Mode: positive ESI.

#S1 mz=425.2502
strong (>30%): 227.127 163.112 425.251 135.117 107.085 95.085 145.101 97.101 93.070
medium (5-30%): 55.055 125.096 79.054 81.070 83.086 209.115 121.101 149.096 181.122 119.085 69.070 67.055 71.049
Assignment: Fragments with one fitting formula: 163.112 C11H15O+, 149.096 C10H13O+, 135.117 C10H15+, 125.096 C8H13O+, 119.085 C9H11+, 107.085 C8H11+, 97.101 C7H13+, 95.085 C7H11+, 93.070 C7H9+, 83.086 C6H11+, 81.070 C6H9+, 79.054 C6H7+, 71.049 C4H7O+, 69.070 C5H9+, 67.055 C5H7+, 55.055 C4H7+. Candidate ion formulas, none certain: C21H38NaO7+ 0.09. Eluted at 290 s.

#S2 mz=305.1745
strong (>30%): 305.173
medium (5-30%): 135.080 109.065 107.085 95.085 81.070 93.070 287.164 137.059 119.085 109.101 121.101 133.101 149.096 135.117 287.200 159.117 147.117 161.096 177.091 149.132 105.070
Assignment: The ion is C18H25O4+. This scan alone may not settle the call. Estimated probability 0.98. Eluted at 291 s.
Fragment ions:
- 81.070: C6H9+
- 93.070: C7H9+
- 95.085: C7H11+
- 105.070: C8H9+
- 107.085: C8H11+
- 109.065: C7H9O+
- 109.101: C8H13+
- 119.085: C9H11+
- 135.080: C9H11O+
- 135.117: C10H15+
- 137.059: C8H9O2+
- 147.117: C11H15+
- 149.096: C10H13O+
- 149.132: C11H17+
- 159.117: C12H15+
- 161.096: C11H13O+
- 177.091: C11H13O2+
- 287.164: C18H23O3+
- 305.173: precursor

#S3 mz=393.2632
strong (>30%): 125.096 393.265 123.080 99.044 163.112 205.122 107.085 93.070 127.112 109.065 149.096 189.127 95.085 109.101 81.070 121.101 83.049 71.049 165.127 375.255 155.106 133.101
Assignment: The ion is C23H37O5+. This scan alone may not settle the call. Estimated probability 0.96. Eluted at 292 s.
Fragment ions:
- 71.049: C4H7O+
- 81.070: C6H9+
- 83.049: C5H7O+
- 93.070: C7H9+
- 95.085: C7H11+
- 99.044: C5H7O2+
- 107.085: C8H11+
- 109.065: C7H9O+
- 109.101: C8H13+
- 123.080: C8H11O+
- 125.096: C8H13O+
- 127.112: C8H15O+
- 149.096: C10H13O+
- 155.106: C9H15O2+
- 163.112: C11H15O+
- 165.127: C11H17O+
- 189.127: C13H17O+
- 205.122: C13H17O2+
- 393.265: precursor

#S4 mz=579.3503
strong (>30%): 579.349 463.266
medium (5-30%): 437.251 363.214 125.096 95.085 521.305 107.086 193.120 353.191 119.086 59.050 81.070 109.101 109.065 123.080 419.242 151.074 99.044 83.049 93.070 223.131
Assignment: Fragments with one fitting formula: 125.096 C8H13O+, 123.080 C8H11O+, 119.086 C9H11+, 109.101 C8H13+, 109.065 C7H9O+, 107.086 C8H11+, 99.044 C5H7O2+, 95.085 C7H11+, 93.070 C7H9+, 83.049 C5H7O+, 81.070 C6H9+, 59.050 C3H7O+. Eluted at 293 s.

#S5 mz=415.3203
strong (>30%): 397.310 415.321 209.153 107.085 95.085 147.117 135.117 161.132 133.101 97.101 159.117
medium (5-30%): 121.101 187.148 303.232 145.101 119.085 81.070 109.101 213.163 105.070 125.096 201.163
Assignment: [M+H-2H2O]+ of C27H46O5; probably trihydroxycholestanoic acid, CC(CCCC(C)C1CCC2C3C(O)CC4CC(O)CCC4(C)C3CC(O)C12C)C(=O)O or a near isomer. Estimated probability 0.79. Eluted at 293 s.
Fragment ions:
- 81.070: C6H9+
- 95.085: C7H11+
- 97.101: C7H13+
- 105.070: C8H9+
- 107.085: C8H11+
- 109.101: C8H13+
- 119.085: C9H11+
- 125.096: C8H13O+
- 135.117: C10H15+
- 147.117: C11H15+
- 159.117: C12H15+
- 161.132: C12H17+
- 187.148: C14H19+
- 201.163: C15H21+
- 209.153: C13H21O2+
- 213.163: C16H21+
- 303.232: C20H31O2+
- 397.310: C27H41O2+
- 415.321: precursor
Chance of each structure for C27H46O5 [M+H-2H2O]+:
- trihydroxycholestanoic acid, CC(CCCC(C)C1CCC2C3C(O)CC4CC(O)CCC4(C)C3CC(O)C12C)C(=O)O (0.20)
- CC(CCCC(C)C1CC(O)C2C3C(O)CC4CC(O)CCC4(C)C3CCC12C)C(=O)O (0.06)
- CCC1C(O)C2C(CC(O)C3(C)C(C(C)CC(C)C(=O)O)CCC23)C2(C)CCC(O)CC12 (0.04)
- other (0.70)

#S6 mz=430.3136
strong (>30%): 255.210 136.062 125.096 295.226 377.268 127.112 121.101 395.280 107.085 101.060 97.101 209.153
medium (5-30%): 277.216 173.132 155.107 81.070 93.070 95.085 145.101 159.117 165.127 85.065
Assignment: Fragments with one fitting formula: 173.132 C13H17+, 165.127 C11H17O+, 159.117 C12H15+, 155.107 C9H15O2+, 136.062 C5H6N5+, 127.112 C8H15O+, 125.096 C8H13O+, 107.085 C8H11+, 101.060 C5H9O2+, 97.101 C7H13+, 95.085 C7H11+, 93.070 C7H9+, 85.065 C5H9O+, 81.070 C6H9+. Commonly read as 136.062 (protonated adenine), though other structures fit. Eluted at 293 s.

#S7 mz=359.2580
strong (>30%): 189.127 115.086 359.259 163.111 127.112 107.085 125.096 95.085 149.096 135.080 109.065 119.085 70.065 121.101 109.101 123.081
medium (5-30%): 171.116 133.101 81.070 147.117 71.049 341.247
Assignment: Losses from the precursor: H2O to 341.247. Fragments with one fitting formula: 171.116 C13H15+, 163.111 C11H15O+, 149.096 C10H13O+, 147.117 C11H15+, 135.080 C9H11O+, 127.112 C8H15O+, 125.096 C8H13O+, 123.081 C8H11O+, 119.085 C9H11+, 115.086 C5H11N2O+, 109.101 C8H13+, 109.065 C7H9O+, 107.085 C8H11+, 95.085 C7H11+, 81.070 C6H9+, 71.049 C4H7O+, 70.065 C4H8N+. Commonly read as 70.065 (proline immonium), though other structures fit. Eluted at 294 s.

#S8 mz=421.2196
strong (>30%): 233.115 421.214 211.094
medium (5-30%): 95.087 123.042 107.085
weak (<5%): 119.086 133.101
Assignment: Fragments with one fitting formula: 107.085 C8H11+. Candidate ion formulas, none certain: C21H34NaO7+ 0.26. Eluted at 295 s.

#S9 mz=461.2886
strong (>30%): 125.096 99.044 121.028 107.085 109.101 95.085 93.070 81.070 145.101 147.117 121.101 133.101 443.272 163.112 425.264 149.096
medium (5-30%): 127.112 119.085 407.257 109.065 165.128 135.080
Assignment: Losses from the precursor: 3 H2O to 407.257. Fragments with one fitting formula: 165.128 C11H17O+, 163.112 C11H15O+, 149.096 C10H13O+, 147.117 C11H15+, 135.080 C9H11O+, 127.112 C8H15O+, 125.096 C8H13O+, 119.085 C9H11+, 109.101 C8H13+, 109.065 C7H9O+, 107.085 C8H11+, 99.044 C5H7O2+, 95.085 C7H11+, 93.070 C7H9+, 81.070 C6H9+. Candidate ion formulas, none certain: C27H41O6+ 0.31. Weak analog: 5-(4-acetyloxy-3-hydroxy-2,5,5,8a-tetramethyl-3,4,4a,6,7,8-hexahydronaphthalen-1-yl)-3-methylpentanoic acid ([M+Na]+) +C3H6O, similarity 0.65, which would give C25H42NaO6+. Eluted at 297 s.

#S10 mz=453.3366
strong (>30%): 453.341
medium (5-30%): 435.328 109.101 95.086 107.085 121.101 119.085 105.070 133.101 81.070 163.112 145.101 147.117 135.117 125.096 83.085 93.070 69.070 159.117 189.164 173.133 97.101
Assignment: Fragments with one fitting formula: 173.133 C13H17+, 163.112 C11H15O+, 147.117 C11H15+, 135.117 C10H15+, 125.096 C8H13O+, 119.085 C9H11+, 109.101 C8H13+, 107.085 C8H11+, 105.070 C8H9+, 97.101 C7H13+, 95.086 C7H11+, 93.070 C7H9+, 83.085 C6H11+, 81.070 C6H9+, 69.070 C5H9+. Eluted at 298 s.

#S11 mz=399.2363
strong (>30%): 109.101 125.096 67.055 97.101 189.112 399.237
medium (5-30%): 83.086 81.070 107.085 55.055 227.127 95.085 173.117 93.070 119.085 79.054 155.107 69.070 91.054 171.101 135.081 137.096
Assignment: Ion formula probably C21H35O7+. This scan alone may not settle the call. Estimated probability 0.79. Eluted at 298 s.
Fragment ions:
- 55.055: C4H7+
- 67.055: C5H7+
- 69.070: C5H9+
- 79.054: C6H7+
- 81.070: C6H9+
- 83.086: C6H11+
- 91.054: C7H7+
- 93.070: C7H9+
- 95.085: C7H11+
- 97.101: C7H13+
- 107.085: C8H11+
- 109.101: C8H13+
- 119.085: C9H11+
- 125.096: C8H13O+
- 135.081: C9H11O+
- 137.096: C9H13O+
- 155.107: C9H15O2+
- 171.101: C9H15O3+
- 173.117: C9H17O3+
- 189.112: C9H17O4+
- 227.127: C12H19O4+
- 399.237: precursor

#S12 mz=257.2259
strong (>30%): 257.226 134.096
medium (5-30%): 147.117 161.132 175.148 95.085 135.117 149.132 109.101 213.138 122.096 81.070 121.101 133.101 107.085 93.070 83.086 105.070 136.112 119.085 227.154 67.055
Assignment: Ion formula probably C19H29+. Estimated probability 0.83. Eluted at 299 s.
Fragment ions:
- 67.055: C5H7+
- 81.070: C6H9+
- 83.086: C6H11+
- 93.070: C7H9+
- 95.085: C7H11+
- 105.070: C8H9+
- 107.085: C8H11+
- 109.101: C8H13+
- 119.085: C9H11+
- 135.117: C10H15+
- 147.117: C11H15+
- 149.132: C11H17+
- 161.132: C12H17+
- 175.148: C13H19+
- 257.226: precursor
Chance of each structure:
- C=C1CCCC2(C)C1CC=C1C=C(C(C)C)CCC12 as [M+H]+ (0.14)
- Androstenol, CC12C=CCC1C1CCC3CC(O)CCC3(C)C1CC2 as [M+H-H2O]+ (0.04)
- CC12CCCCC1=CCC1C2=CCC2(C)CCCC12 as [M+H]+ (0.04)
- other (0.78)

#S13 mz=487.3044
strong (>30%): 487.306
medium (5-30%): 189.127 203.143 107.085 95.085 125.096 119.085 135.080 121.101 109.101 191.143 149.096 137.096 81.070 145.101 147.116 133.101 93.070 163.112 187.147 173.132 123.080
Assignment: Ion formula probably C29H43O6+. Estimated probability 0.55. Eluted at 299 s.
Fragment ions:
- 81.070: C6H9+
- 93.070: C7H9+
- 95.085: C7H11+
- 107.085: C8H11+
- 109.101: C8H13+
- 119.085: C9H11+
- 123.080: C8H11O+
- 125.096: C8H13O+
- 135.080: C9H11O+
- 137.096: C9H13O+
- 147.116: C11H15+
- 149.096: C10H13O+
- 163.112: C11H15O+
- 173.132: C13H17+
- 187.147: C14H19+
- 189.127: C13H17O+
- 191.143: C13H19O+
- 203.143: C14H19O+
- 487.306: precursor

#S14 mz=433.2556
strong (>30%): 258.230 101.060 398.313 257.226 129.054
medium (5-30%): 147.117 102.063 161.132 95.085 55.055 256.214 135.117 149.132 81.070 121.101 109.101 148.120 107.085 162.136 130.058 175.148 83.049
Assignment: Ion formula probably C23H38NaO6+. Another ion of the same compound would help confirm this. Estimated probability 0.88. Eluted at 299 s.
Fragment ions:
- 55.055: C4H7+
- 81.070: C6H9+
- 83.049: C5H7O+
- 95.085: C7H11+
- 101.060: C5H9O2+
- 107.085: C8H11+
- 109.101: C8H13+
- 129.054: C6H9O3+
- 135.117: C10H15+
- 147.117: C11H15+
- 149.132: C11H17+
- 161.132: C12H17+
- 175.148: C13H19+
- 257.226: C19H29+

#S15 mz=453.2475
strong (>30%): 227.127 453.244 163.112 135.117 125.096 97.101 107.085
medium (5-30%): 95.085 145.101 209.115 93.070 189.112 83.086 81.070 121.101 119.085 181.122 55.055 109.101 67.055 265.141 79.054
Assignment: The ion at 227.127 would be the monomer if this is a proton-bound dimer. Candidate ion formulas, none certain: C24H37O8+ 0.66. Assuming C24H37O8+: peaks explained: 227.127 C12H19O4+, 189.112 C9H17O4+, 181.122 C11H17O2+, 163.112 C11H15O+, 135.117 C10H15+, 125.096 C8H13O+, 119.085 C9H11+, 109.101 C8H13+, 107.085 C8H11+, 97.101 C7H13+, 95.085 C7H11+, 93.070 C7H9+, 83.086 C6H11+, 81.070 C6H9+, 79.054 C6H7+, 67.055 C5H7+, 55.055 C4H7+. Eluted at 300 s.

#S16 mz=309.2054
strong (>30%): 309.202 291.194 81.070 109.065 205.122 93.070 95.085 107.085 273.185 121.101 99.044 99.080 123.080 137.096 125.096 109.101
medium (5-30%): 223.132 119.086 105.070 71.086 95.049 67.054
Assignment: Losses from the precursor: H2O to 291.194, 2 H2O to 273.185. Fragments with one fitting formula: 137.096 C9H13O+, 125.096 C8H13O+, 123.080 C8H11O+, 119.086 C9H11+, 109.101 C8H13+, 109.065 C7H9O+, 107.085 C8H11+, 105.070 C8H9+, 99.080 C6H11O+, 99.044 C5H7O2+, 95.085 C7H11+, 95.049 C6H7O+, 93.070 C7H9+, 81.070 C6H9+, 71.086 C5H11+, 67.054 C5H7+. Eluted at 300 s.

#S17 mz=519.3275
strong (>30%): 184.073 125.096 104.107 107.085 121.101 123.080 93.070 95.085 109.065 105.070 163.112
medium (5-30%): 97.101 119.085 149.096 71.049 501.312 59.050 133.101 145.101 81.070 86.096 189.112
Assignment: Tentatively the lipid LPC 18:3 (C26H48NO7P, [M+H]+). The selected precursor is its M+1 isotope peak. Estimated probability 0.56. Eluted at 300 s.

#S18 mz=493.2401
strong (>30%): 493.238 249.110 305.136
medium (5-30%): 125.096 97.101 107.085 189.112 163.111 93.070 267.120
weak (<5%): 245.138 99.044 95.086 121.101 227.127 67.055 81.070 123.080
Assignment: C24H38NaO9+; most likely C24H38O9 as [M+Na]+. No structure assigned. Estimated probability 0.85. Eluted at 301 s.
Fragment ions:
- 67.055: C5H7+
- 81.070: C6H9+
- 93.070: C7H9+
- 95.086: C7H11+
- 97.101: C7H13+
- 99.044: C5H7O2+
- 107.085: C8H11+
- 123.080: C8H11O+
- 125.096: C8H13O+
- 163.111: C11H15O+
- 189.112: C9H17O4+
- 245.138: C12H21O5+
- 249.110: C12H18NaO4+
- 267.120: C12H20NaO5+
- 305.136: C15H22NaO5+
- 493.238: precursor

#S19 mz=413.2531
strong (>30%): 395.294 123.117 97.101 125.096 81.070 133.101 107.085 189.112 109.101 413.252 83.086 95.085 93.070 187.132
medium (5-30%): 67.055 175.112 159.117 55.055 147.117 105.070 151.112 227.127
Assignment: Fragments with one fitting formula: 159.117 C12H15+, 151.112 C10H15O+, 147.117 C11H15+, 125.096 C8H13O+, 123.117 C9H15+, 109.101 C8H13+, 107.085 C8H11+, 105.070 C8H9+, 97.101 C7H13+, 95.085 C7H11+, 93.070 C7H9+, 83.086 C6H11+, 81.070 C6H9+, 67.055 C5H7+, 55.055 C4H7+. Eluted at 301 s.

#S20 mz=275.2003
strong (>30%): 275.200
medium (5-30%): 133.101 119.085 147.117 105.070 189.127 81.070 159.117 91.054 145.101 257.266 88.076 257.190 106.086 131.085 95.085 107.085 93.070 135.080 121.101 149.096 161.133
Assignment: Losses from the precursor: H2O to 257.190. Fragments with one fitting formula: 161.133 C12H17+, 159.117 C12H15+, 149.096 C10H13O+, 147.117 C11H15+, 135.080 C9H11O+, 131.085 C10H11+, 119.085 C9H11+, 105.070 C8H9+, 95.085 C7H11+, 93.070 C7H9+, 91.054 C7H7+, 81.070 C6H9+. Commonly read as 91.054 (benzyl or tropylium), though other structures fit. Eluted at 301 s.

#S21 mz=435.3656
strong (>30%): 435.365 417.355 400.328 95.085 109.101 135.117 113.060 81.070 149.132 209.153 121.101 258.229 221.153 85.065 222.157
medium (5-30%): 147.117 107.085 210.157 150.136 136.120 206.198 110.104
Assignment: Ion formula probably C27H48NO3+. The selected precursor is its M+1 isotope peak. Estimated probability 0.83. Eluted at 302 s.

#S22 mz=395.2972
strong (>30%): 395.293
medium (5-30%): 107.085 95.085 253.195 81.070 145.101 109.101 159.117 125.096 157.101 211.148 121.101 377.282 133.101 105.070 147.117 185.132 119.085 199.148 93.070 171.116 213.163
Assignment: Fragments with one fitting formula: 171.116 C13H15+, 159.117 C12H15+, 157.101 C12H13+, 147.117 C11H15+, 125.096 C8H13O+, 119.085 C9H11+, 109.101 C8H13+, 107.085 C8H11+, 105.070 C8H9+, 95.085 C7H11+, 93.070 C7H9+, 81.070 C6H9+. Candidate ion formulas, none certain: C24H43O2S+ 0.26. Eluted at 303 s.

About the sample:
Source given for the study: environmental samples
Mass spectrometer: Q Exactive
Study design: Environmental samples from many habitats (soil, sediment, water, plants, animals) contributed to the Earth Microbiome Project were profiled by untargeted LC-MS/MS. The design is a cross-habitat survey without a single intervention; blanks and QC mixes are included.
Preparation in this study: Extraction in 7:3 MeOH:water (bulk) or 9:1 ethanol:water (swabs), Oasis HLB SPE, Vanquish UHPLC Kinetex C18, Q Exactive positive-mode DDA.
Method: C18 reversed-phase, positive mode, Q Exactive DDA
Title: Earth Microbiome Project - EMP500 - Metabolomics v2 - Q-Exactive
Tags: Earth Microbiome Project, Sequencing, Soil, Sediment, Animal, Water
